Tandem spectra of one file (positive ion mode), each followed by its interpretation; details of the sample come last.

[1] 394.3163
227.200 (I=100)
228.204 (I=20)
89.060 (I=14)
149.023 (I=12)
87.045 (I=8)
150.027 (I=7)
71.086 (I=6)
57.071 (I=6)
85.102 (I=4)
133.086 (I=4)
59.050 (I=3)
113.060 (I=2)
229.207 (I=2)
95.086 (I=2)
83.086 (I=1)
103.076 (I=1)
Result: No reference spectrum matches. No formula scored well. Low-mass fragments fit 89.060 C4H9O2+, 87.045 C4H7O2+, 71.086 C5H11+, 57.071 C4H9+. Retention 29.3 min.

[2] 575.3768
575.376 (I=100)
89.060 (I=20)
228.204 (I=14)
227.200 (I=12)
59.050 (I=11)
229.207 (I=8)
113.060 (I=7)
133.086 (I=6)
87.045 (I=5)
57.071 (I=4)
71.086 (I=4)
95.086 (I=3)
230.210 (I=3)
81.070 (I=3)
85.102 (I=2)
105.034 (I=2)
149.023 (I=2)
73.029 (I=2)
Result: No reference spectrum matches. No formula scored well. Low-mass fragments fit 113.060 C6H9O2+, 95.086 C7H11+, 89.060 C4H9O2+, 87.045 C4H7O2+, 85.102 C6H13+, 81.070 C6H9+, 73.029 C3H5O2+, 71.086 C5H11+, 59.050 C3H7O+, 57.071 C4H9+. Retention 29.1 min.

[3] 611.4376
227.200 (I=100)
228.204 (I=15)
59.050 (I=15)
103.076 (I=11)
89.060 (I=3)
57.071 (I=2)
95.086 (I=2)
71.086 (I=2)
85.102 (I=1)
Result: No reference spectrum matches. No formula scored well. Low-mass fragments fit 103.076 C5H11O2+, 59.050 C3H7O+. Retention 29.1 min.

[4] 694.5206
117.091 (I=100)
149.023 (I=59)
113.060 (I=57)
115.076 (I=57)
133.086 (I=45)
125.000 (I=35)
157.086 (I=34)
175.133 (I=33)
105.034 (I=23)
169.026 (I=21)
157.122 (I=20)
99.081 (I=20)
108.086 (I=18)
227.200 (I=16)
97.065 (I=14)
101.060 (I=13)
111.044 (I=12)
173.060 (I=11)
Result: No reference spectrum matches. No formula scored well. Low-mass fragments fit 117.091 C6H13O2+, 115.076 C6H11O2+, 113.060 C6H9O2+, 111.044 C6H7O2+, 101.060 C5H9O2+, 99.081 C6H11O+, 97.065 C6H9O+. Retention 29.3 min.

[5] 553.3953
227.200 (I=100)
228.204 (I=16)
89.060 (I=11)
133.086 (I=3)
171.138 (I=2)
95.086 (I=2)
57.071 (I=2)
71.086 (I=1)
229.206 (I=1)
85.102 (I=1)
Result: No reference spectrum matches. No formula scored well. Low-mass fragments fit 89.060 C4H9O2+. Retention 29.2 min.

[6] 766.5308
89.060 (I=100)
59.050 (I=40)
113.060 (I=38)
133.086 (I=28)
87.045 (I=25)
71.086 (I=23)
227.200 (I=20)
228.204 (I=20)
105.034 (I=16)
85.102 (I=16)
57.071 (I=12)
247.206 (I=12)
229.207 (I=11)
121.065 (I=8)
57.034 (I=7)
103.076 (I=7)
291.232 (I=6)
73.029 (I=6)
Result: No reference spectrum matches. No formula scored well. Low-mass fragments fit 121.065 C8H9O+, 113.060 C6H9O2+, 103.076 C5H11O2+, 89.060 C4H9O2+, 87.045 C4H7O2+, 85.102 C6H13+, 73.029 C3H5O2+, 71.086 C5H11+, 59.050 C3H7O+, 57.071 C4H9+, 57.034 C3H5O+. Retention 29.1 min.

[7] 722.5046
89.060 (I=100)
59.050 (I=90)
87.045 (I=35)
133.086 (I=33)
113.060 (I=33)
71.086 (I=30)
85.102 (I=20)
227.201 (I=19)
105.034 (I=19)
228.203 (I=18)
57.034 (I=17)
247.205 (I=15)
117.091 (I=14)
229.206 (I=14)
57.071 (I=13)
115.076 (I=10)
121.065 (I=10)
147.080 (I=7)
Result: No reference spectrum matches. No formula scored well. Low-mass fragments fit 117.091 C6H13O2+, 115.076 C6H11O2+, 113.060 C6H9O2+, 89.060 C4H9O2+, 87.045 C4H7O2+, 85.102 C6H13+, 71.086 C5H11+, 59.050 C3H7O+, 57.071 C4H9+, 57.034 C3H5O+. Retention 29.2 min.

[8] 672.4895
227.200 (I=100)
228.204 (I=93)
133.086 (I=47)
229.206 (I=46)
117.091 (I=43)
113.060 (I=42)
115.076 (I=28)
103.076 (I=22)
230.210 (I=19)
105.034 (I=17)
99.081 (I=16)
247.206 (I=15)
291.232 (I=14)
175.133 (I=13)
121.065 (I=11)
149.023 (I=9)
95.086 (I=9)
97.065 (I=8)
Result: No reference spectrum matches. No formula scored well. Low-mass fragments fit 117.091 C6H13O2+, 115.076 C6H11O2+, 113.060 C6H9O2+, 103.076 C5H11O2+, 99.081 C6H11O+, 97.065 C6H9O+, 95.086 C7H11+. Retention 29.3 min.

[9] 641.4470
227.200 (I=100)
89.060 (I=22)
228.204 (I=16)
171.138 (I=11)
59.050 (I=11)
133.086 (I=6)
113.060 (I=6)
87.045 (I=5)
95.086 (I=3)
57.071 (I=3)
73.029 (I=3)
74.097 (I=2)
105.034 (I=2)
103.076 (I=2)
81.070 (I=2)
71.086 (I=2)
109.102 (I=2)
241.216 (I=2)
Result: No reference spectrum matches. No formula scored well. Low-mass fragments fit 113.060 C6H9O2+, 89.060 C4H9O2+, 59.050 C3H7O+. Retention 29.1 min.

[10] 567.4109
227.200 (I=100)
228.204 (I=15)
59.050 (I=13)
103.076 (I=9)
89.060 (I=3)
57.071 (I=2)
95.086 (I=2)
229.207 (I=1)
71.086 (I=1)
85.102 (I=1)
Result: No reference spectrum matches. No formula scored well. Low-mass fragments fit 103.076 C5H11O2+, 59.050 C3H7O+. Retention 29.1 min.

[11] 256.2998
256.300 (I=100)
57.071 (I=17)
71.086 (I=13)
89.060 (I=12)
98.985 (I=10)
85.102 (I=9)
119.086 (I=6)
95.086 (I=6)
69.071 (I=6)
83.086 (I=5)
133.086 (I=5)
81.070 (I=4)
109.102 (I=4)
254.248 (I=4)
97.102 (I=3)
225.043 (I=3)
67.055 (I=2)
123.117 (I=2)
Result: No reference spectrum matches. No formula scored well. Low-mass fragments fit 85.102 C6H13+, 71.086 C5H11+, 57.071 C4H9+. Retention 29.2 min.

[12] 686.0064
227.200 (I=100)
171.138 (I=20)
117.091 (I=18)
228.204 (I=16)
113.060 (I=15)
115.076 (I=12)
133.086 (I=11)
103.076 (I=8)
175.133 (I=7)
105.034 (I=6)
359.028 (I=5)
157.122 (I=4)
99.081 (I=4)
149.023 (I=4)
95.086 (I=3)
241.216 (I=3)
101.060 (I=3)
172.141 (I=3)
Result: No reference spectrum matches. No formula scored well. Low-mass fragments fit 117.091 C6H13O2+, 115.076 C6H11O2+, 113.060 C6H9O2+, 103.076 C5H11O2+. Retention 29.2 min.

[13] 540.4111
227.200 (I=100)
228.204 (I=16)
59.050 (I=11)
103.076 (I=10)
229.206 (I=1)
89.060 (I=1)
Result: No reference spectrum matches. No formula scored well. Low-mass fragments fit 103.076 C5H11O2+, 59.050 C3H7O+. Retention 29.3 min.

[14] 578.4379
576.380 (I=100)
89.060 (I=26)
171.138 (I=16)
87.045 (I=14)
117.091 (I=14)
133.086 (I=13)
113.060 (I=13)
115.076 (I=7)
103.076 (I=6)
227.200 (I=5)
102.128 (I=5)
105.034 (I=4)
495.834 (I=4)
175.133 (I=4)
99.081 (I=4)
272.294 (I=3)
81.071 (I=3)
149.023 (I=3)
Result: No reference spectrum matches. No formula scored well. Low-mass fragments fit 117.091 C6H13O2+, 115.076 C6H11O2+, 113.060 C6H9O2+, 103.076 C5H11O2+, 89.060 C4H9O2+, 87.045 C4H7O2+. Retention 29.2 min.

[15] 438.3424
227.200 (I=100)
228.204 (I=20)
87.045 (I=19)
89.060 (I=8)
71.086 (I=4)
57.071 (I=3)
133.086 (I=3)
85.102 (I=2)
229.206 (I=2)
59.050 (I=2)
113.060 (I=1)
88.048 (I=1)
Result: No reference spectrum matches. No formula scored well. Low-mass fragments fit 89.060 C4H9O2+, 87.045 C4H7O2+. Retention 29.3 min.

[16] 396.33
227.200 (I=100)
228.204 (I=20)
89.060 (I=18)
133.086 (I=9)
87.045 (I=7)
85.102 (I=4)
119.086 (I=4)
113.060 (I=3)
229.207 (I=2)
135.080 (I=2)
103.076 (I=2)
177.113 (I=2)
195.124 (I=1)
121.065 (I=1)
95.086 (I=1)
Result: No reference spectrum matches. No formula scored well. Low-mass fragments fit 89.060 C4H9O2+, 87.045 C4H7O2+. Retention 29.2 min.

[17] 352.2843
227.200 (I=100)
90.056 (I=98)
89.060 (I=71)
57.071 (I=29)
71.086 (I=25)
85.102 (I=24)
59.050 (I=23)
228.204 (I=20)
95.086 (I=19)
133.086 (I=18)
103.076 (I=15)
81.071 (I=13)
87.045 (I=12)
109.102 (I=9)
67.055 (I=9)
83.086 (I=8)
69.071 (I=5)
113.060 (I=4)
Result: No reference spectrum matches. No formula scored well. Low-mass fragments fit 109.102 C8H13+, 103.076 C5H11O2+, 95.086 C7H11+, 90.056 C3H8NO2+, 89.060 C4H9O2+, 87.045 C4H7O2+, 85.102 C6H13+, 83.086 C6H11+, 81.071 C6H9+, 71.086 C5H11+, 69.071 C5H9+, 67.055 C5H7+, 59.050 C3H7O+, 57.071 C4H9+. Retention 29.3 min.

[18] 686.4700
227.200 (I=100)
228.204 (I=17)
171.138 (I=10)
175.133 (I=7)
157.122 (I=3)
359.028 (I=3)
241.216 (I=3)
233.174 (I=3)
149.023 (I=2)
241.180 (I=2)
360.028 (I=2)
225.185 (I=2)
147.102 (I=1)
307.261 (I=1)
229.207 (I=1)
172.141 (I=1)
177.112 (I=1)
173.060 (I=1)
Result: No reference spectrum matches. No formula scored well. Retention 29.3 min.

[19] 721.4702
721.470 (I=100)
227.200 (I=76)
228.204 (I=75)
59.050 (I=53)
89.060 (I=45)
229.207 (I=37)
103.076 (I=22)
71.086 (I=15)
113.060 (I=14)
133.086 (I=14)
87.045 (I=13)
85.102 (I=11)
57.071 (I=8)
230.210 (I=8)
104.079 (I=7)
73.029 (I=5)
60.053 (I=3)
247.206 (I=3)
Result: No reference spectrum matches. No formula scored well. Low-mass fragments fit 113.060 C6H9O2+, 103.076 C5H11O2+, 89.060 C4H9O2+, 87.045 C4H7O2+, 85.102 C6H13+, 73.029 C3H5O2+, 71.086 C5H11+, 59.050 C3H7O+, 57.071 C4H9+. Retention 29.3 min.

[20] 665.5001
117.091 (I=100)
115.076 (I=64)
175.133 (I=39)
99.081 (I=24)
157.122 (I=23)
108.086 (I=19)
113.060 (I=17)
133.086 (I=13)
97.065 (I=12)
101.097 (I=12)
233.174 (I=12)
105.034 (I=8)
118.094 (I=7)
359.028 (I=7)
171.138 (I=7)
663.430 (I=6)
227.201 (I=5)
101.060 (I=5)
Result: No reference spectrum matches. No formula scored well. Low-mass fragments fit 117.091 C6H13O2+, 115.076 C6H11O2+, 113.060 C6H9O2+, 101.097 C6H13O+, 101.060 C5H9O2+, 99.081 C6H11O+, 97.065 C6H9O+. Retention 29.3 min.

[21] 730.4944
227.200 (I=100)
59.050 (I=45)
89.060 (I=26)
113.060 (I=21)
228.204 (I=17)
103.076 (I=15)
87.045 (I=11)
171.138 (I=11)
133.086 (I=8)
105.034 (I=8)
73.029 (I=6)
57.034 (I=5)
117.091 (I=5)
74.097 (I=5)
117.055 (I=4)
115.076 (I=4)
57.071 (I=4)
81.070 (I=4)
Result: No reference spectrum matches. No formula scored well. Low-mass fragments fit 113.060 C6H9O2+, 103.076 C5H11O2+, 89.060 C4H9O2+, 87.045 C4H7O2+, 73.029 C3H5O2+, 59.050 C3H7O+. Retention 29.2 min.

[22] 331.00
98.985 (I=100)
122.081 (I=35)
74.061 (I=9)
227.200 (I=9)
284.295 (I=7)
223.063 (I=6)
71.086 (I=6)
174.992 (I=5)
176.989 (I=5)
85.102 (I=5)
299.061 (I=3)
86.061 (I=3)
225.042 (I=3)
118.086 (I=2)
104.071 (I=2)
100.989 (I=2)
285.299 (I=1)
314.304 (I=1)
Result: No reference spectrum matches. No formula scored well. Low-mass fragments fit 122.081 C4H12NO3+, 74.061 C3H8NO+, 71.086 C5H11+. Retention 29.2 min.

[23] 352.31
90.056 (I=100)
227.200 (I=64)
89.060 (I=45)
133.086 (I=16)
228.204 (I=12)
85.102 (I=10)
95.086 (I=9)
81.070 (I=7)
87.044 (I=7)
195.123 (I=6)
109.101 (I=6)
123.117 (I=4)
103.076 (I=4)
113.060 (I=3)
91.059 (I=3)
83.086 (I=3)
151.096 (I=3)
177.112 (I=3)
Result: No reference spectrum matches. No formula scored well. Low-mass fragments fit 109.101 C8H13+, 95.086 C7H11+, 90.056 C3H8NO2+, 89.060 C4H9O2+, 87.044 C4H7O2+, 85.102 C6H13+, 81.070 C6H9+. Retention 29.2 min.

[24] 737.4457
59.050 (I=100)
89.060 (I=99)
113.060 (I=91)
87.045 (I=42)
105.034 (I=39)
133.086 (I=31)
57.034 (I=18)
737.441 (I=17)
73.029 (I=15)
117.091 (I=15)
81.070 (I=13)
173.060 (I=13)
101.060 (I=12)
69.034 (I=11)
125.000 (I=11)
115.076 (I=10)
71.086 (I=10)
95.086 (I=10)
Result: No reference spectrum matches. No formula scored well. Low-mass fragments fit 117.091 C6H13O2+, 115.076 C6H11O2+, 113.060 C6H9O2+, 101.060 C5H9O2+, 95.086 C7H11+, 89.060 C4H9O2+, 87.045 C4H7O2+, 81.070 C6H9+, 73.029 C3H5O2+, 71.086 C5H11+, 69.034 C4H5O+, 59.050 C3H7O+, 57.034 C3H5O+. Retention 29.3 min.

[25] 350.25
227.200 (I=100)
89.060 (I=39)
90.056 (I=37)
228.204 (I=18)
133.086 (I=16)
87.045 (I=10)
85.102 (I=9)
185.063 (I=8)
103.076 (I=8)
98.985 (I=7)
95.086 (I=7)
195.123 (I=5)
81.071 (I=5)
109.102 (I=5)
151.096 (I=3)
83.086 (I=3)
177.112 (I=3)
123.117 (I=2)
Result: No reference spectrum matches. No formula scored well. Low-mass fragments fit 103.076 C5H11O2+, 95.086 C7H11+, 90.056 C3H8NO2+, 89.060 C4H9O2+, 87.045 C4H7O2+, 85.102 C6H13+. Retention 29.3 min.

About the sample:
Source: Theonella swinhoei
Instrument: Q Exactive
Preparation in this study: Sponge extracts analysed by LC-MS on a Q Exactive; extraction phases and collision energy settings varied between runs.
Data set: Theonella swinhoei (white chemotype)
